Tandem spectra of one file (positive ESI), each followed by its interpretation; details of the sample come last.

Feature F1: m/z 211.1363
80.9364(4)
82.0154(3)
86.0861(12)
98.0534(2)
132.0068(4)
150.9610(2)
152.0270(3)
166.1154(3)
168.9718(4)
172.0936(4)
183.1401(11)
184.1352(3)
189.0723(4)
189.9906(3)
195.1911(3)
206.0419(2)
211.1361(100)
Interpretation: Losses from the precursor: CO to 183.1401, CH3NO to 166.1154. Retention time: 277 s.

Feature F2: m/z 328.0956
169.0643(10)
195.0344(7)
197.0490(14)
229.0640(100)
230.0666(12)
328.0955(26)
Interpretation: Candidate ion formulas, none certain: C13H18N3O5S+, score 0.41. Retention time: 137 s.

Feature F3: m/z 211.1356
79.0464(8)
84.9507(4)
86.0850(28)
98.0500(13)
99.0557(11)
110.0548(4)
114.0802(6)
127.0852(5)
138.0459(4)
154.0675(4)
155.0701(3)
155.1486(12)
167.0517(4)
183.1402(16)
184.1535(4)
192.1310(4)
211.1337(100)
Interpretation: Losses from the precursor: CO to 183.1402. Retention time: 193 s.

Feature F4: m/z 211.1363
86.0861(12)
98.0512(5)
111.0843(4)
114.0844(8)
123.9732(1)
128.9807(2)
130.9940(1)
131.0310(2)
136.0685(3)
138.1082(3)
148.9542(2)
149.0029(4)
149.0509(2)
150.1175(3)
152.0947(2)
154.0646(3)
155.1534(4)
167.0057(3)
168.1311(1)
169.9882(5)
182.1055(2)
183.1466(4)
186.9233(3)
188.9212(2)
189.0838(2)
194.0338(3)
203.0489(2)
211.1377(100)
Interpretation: Losses from the precursor: HNCO to 168.1311. Retention time: 285 s.

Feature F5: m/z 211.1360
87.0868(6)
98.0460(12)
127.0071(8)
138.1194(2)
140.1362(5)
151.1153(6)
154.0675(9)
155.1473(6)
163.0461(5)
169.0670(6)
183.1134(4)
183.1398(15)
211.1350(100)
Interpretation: Losses from the precursor: CO to 183.1398, C2H4O2 to 151.1153. Retention time: 255 s.

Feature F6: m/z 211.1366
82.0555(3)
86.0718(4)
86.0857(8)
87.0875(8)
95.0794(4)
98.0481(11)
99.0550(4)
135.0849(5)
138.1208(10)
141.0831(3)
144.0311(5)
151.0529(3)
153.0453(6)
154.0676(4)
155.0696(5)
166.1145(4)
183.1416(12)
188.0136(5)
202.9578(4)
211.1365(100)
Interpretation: Losses from the precursor: CO to 183.1416, CH3NO to 166.1145. Retention time: 290 s.

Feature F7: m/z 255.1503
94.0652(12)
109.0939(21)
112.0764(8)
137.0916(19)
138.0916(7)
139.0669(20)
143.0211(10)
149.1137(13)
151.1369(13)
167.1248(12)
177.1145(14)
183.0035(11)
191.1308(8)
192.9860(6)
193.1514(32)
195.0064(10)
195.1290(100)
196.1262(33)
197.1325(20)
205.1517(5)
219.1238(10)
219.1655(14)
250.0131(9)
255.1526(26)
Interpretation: Losses from the precursor: C2H4O2 to 195.1290. Low-mass fragments fit 94.0652 C6H8N+. Retention time: 204 s.

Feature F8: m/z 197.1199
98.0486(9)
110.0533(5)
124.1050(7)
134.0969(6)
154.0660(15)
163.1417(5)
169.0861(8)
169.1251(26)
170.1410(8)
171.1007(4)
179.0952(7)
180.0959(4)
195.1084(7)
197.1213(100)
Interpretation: Losses from the precursor: CO to 169.1251. Low-mass fragments fit 134.0969 C9H12N+. Retention time: 195 s.

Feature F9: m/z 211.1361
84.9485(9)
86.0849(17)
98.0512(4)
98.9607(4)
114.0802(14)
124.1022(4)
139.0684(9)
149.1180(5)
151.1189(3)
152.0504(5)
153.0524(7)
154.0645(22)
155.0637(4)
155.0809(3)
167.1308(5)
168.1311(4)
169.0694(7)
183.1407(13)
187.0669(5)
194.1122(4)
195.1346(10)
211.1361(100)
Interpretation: Losses from the precursor: CO to 183.1407, HNCO to 168.1311. Retention time: 220 s.

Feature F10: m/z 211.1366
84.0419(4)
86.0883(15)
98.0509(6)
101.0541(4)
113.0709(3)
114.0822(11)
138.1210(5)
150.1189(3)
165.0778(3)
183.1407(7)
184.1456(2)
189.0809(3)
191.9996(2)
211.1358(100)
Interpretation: Losses from the precursor: CO to 183.1407. Retention time: 294 s.

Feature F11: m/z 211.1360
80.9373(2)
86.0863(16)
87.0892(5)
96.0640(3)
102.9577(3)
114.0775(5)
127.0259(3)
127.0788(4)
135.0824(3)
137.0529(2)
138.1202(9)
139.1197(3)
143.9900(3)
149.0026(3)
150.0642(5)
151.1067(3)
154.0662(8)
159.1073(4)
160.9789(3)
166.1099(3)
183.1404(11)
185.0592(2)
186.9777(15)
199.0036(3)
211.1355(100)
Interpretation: Losses from the precursor: CO to 183.1404. Retention time: 251 s.

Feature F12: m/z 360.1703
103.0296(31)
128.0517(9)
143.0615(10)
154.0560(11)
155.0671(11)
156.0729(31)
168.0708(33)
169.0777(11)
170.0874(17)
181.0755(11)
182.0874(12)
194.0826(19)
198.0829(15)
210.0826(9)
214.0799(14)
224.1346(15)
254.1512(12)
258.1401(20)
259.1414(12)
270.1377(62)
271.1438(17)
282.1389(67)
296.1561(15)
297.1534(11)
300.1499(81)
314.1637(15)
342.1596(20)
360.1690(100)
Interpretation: Losses from the precursor: H2O to 342.1596, CH2O2 to 314.1637, C2H4O2 to 300.1499. Retention time: 190 s.

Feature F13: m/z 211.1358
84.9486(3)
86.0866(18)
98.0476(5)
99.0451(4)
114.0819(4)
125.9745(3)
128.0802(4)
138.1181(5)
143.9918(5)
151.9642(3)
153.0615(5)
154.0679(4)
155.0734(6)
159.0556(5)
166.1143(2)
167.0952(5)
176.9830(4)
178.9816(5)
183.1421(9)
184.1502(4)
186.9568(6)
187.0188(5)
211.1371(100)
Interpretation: Losses from the precursor: CH3NO to 166.1143, C4H8 to 155.0734. Retention time: 243 s.

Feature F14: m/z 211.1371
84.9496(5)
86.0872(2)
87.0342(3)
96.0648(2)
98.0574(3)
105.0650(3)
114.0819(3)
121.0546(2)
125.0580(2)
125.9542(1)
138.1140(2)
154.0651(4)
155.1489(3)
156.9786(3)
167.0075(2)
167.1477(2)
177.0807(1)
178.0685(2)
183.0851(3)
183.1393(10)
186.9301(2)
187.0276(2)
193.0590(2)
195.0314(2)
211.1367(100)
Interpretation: Losses from the precursor: CO2 to 167.1477. Retention time: 293 s.

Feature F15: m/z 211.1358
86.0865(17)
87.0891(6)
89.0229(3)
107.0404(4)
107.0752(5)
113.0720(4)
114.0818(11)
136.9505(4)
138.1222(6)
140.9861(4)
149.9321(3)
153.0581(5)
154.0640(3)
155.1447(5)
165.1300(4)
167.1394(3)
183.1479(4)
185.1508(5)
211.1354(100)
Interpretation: Losses from the precursor: CH2O2 to 165.1300. Retention time: 245 s.

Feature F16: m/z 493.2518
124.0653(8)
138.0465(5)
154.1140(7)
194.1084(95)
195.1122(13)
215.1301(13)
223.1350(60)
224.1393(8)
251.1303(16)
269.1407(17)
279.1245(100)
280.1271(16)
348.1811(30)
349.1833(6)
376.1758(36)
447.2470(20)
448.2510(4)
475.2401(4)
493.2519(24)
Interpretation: Losses from the precursor: CH2O2 to 447.2470. Candidate ion formulas, none certain: C29H37N2O3S+, score 0.57. The first would be C29H36N2O3S as [M+H]+. Assuming C29H37N2O3S+: fragments: 475.2401 C29H35N2O2S+, 447.2470 C28H35N2OS+, 223.1350 C10H23O3S+. Retention time: 183 s.

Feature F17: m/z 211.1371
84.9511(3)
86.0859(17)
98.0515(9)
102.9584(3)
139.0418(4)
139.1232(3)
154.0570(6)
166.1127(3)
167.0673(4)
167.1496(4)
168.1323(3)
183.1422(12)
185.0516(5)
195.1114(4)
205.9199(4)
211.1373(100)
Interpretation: Losses from the precursor: CO to 183.1422. Retention time: 344 s.

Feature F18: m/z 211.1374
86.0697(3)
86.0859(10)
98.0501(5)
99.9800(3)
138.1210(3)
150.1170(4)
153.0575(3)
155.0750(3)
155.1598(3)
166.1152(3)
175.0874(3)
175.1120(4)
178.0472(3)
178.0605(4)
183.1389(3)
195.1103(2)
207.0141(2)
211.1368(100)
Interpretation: Losses from the precursor: CH3NO to 166.1152, C4H8 to 155.0750. Retention time: 299 s.

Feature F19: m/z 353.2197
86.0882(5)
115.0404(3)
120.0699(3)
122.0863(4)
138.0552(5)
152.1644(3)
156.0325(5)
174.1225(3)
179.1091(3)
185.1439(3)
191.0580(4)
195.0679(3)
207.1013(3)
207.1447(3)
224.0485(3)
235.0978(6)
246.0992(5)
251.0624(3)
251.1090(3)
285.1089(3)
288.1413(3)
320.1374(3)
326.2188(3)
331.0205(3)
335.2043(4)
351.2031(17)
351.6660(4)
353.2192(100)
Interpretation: Low-mass fragments fit 174.1225 C7H16N3O2+, 138.0552 C7H8NO2+. Retention time: 191 s.

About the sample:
Organism listed for the study: Homo sapiens
Instrument: maXis
Preparation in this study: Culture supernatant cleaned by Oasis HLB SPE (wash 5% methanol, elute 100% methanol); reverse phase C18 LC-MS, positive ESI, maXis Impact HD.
This injection: method: C18 reverse phase, positive ESI, maXis Impact HD; extract: SPE, 100% methanol elution; medium: tryptic soy broth; material: culture supernatant; setting: aerobic; strain: Streptococcus vestibularis F0396
Title: HMP cultures full set
MassIVE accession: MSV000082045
